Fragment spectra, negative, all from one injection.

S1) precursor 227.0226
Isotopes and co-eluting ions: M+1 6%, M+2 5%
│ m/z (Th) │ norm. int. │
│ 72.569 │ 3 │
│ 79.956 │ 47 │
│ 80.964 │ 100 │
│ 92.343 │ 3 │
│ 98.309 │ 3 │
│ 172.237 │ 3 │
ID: The ion is C6H11O7S-. A better scan would help confirm this. Retention 1.4 min. Collision energy 60.

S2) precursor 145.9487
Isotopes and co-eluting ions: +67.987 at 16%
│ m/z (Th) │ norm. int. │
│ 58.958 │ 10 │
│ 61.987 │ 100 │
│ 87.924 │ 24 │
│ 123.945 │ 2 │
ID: Likely inorganic or metal-containing ion. Retention 1.2 min. Collision energy 60.

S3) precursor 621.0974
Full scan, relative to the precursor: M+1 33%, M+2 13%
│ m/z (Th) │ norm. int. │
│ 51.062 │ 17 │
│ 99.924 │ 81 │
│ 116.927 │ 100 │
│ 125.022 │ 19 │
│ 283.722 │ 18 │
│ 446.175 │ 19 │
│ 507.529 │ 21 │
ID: Likely inorganic or metal-containing ion. Retention 1.6 min. Collision energy 60.

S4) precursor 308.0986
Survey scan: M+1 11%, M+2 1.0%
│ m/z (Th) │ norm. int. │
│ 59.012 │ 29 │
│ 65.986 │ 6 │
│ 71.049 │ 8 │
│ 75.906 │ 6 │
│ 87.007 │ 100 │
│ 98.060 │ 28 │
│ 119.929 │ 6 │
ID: The ion is C11H18NO9-. Retention 1.4 min. Collision energy 60.

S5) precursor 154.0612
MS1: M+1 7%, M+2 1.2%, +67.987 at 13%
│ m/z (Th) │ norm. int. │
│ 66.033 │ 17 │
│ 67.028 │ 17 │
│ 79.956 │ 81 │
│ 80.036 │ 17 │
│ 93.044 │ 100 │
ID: Ion C6H8N3O2-, likely [M-H]- of C6H9N3O2; structure open. Much of the strong signal is not assigned to this ion. Retention 1.2 min. Collision energy 60.

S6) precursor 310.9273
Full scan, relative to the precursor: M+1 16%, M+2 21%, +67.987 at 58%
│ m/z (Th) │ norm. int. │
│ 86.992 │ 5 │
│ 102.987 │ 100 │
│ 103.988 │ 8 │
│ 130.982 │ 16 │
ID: Likely inorganic or metal-containing ion. Retention 1.1 min. Collision energy 60.

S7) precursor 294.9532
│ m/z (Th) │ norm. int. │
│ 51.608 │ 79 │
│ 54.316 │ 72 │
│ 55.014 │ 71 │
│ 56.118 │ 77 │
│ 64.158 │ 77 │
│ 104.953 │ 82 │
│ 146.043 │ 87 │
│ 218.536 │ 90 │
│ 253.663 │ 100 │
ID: Likely inorganic or metal-containing ion. A better scan would help confirm this. The spectrum may be mixed. Retention 1.2 min. Collision energy 60.

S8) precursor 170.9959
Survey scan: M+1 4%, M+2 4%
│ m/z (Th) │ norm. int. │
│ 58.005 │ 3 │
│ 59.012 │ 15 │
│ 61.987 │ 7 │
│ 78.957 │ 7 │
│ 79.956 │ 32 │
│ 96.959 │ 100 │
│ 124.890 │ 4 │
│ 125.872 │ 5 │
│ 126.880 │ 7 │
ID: Likely inorganic or metal-containing ion. Retention 1.4 min. Collision energy 60.

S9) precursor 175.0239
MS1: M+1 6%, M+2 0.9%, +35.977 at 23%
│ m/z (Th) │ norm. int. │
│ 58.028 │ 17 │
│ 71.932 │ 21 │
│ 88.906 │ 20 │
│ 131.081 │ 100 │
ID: Likely inorganic or metal-containing ion. A better scan would help confirm this. Retention 1.4 min. Collision energy 60.

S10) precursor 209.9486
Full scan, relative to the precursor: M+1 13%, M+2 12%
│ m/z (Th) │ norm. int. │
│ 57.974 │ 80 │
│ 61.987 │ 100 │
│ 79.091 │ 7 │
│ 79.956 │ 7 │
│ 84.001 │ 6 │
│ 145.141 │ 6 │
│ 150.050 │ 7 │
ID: Likely inorganic or metal-containing ion. A better scan would help confirm this. Retention 1.7 min. Collision energy 60.

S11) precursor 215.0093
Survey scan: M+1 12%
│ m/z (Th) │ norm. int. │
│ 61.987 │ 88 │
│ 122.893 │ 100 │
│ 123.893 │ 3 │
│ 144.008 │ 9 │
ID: Likely inorganic or metal-containing ion. Retention 1.6 min. Collision energy 60.

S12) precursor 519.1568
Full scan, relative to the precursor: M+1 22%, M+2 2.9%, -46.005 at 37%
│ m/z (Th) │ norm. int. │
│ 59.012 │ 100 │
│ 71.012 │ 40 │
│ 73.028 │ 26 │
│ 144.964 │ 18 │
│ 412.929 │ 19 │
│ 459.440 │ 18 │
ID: Ion formula probably C18H31O17-. A better scan would help confirm this. Much of the strong signal is not assigned to this ion. Retention 1.5 min. Collision energy 60.

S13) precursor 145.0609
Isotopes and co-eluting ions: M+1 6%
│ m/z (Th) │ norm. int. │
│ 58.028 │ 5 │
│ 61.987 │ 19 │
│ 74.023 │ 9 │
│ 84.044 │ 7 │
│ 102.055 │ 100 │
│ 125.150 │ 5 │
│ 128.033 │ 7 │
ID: Ion formula probably C5H9N2O3-. Retention 1.2 min. Collision energy 60.

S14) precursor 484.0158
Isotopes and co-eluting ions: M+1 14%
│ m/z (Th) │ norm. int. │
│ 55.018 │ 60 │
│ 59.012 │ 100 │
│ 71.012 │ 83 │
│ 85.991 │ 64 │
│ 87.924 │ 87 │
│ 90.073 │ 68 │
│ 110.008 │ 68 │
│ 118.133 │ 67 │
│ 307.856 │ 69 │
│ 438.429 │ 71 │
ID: Likely inorganic or metal-containing ion. A better scan would help confirm this. Retention 1.6 min. Collision energy 60.

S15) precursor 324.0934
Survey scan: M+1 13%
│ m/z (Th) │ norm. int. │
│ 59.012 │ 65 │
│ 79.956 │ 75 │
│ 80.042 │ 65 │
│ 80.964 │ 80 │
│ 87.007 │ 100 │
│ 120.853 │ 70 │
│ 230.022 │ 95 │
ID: Ion formula probably C11H18NO10-. Much of the strong signal is not assigned to this ion. Retention 1.3 min. Collision energy 60.

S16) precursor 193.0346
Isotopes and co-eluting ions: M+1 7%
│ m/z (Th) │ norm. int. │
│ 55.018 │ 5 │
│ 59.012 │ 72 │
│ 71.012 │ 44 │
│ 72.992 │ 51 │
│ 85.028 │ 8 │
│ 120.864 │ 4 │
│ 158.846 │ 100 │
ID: Ion C6H9O7-, likely [M-H]- of C6H10O7; structure open. Retention 1.3 min. Collision energy 60.

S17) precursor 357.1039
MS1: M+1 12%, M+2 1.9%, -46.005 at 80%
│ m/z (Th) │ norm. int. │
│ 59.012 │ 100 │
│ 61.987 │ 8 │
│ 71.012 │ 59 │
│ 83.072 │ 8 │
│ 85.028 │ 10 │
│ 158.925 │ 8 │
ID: The ion is C12H21O12-. Retention 1.5 min. Collision energy 60.

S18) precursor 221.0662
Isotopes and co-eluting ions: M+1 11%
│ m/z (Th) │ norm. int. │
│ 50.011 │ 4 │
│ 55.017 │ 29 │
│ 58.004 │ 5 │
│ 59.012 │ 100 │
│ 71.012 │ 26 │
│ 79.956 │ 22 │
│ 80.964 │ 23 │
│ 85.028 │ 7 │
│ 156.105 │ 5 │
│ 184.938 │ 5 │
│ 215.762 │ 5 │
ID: Ion C8H13O7-, likely [M-H]- of C8H14O7; structure open. Retention 1.4 min. Collision energy 60.

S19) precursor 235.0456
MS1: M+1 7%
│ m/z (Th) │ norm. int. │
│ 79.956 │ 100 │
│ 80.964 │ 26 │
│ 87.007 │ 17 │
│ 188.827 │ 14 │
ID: Likely inorganic or metal-containing ion. Retention 1.6 min. Collision energy 60.

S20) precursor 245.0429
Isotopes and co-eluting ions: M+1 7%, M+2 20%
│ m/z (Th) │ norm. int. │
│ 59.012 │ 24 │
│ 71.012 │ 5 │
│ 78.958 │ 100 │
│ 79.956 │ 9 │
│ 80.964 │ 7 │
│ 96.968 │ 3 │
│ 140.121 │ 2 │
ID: Likely inorganic or metal-containing ion. Retention 1.3 min. Collision energy 60.

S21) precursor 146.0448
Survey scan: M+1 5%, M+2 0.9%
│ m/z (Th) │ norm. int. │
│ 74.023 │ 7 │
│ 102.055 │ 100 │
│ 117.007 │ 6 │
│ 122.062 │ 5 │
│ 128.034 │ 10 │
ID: Likely inorganic or metal-containing ion. A better scan would help confirm this. Retention 1.3 min. Collision energy 60.

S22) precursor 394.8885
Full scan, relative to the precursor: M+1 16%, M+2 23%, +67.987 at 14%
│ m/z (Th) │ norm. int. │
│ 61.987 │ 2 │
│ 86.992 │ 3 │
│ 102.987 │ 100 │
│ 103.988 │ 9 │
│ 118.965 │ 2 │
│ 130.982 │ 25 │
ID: Likely inorganic or metal-containing ion. Retention 1.1 min. Collision energy 60.

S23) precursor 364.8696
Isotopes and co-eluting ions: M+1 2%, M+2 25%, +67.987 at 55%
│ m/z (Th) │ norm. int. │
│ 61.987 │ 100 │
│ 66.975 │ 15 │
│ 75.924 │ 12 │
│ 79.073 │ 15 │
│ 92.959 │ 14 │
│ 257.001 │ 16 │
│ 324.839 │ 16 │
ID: Likely inorganic or metal-containing ion. Retention 1.2 min. Collision energy 60.

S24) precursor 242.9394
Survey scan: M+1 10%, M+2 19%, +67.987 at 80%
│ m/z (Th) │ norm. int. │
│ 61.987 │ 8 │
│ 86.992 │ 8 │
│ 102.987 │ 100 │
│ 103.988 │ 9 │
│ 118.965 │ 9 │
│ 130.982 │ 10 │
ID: Likely inorganic or metal-containing ion. Retention 1.1 min. Collision energy 60.

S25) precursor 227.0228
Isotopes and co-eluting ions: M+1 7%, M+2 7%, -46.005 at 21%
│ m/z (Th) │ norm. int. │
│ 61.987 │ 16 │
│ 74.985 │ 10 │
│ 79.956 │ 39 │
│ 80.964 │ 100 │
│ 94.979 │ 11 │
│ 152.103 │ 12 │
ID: Likely inorganic or metal-containing ion. Retention 1.6 min. Collision energy 60.

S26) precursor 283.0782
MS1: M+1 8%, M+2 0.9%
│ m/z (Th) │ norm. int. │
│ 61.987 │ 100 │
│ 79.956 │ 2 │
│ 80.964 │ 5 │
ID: Likely inorganic or metal-containing ion. Retention 1.5 min. Collision energy 60.

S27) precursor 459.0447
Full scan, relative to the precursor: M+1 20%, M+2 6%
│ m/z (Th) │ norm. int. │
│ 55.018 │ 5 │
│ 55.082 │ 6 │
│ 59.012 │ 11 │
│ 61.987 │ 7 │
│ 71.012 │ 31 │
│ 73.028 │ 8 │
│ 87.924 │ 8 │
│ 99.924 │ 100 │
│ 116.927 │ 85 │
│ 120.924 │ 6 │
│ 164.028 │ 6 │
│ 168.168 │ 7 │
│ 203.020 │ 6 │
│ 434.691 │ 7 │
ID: Likely inorganic or metal-containing ion. Retention 1.5 min. Collision energy 60.

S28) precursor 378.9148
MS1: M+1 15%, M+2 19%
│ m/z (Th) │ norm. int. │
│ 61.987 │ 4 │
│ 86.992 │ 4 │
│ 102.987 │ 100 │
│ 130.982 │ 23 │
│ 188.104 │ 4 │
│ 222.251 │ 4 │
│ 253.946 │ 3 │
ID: Likely inorganic or metal-containing ion. Retention 1.2 min. Collision energy 60.

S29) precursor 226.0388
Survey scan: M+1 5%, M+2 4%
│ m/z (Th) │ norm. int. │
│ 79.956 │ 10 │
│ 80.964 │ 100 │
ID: Likely inorganic or metal-containing ion. Retention 1.2 min. Collision energy 60.

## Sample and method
Acquired on: Thermo Q Exactive Orbitrap
Run details: run type: pooled QC; chromatography: Reversed phase; ACQUITY UPLC HSS T3 (100 x 2.1mm, 1.8um); material: Feces; duration: 2 weeks
Project: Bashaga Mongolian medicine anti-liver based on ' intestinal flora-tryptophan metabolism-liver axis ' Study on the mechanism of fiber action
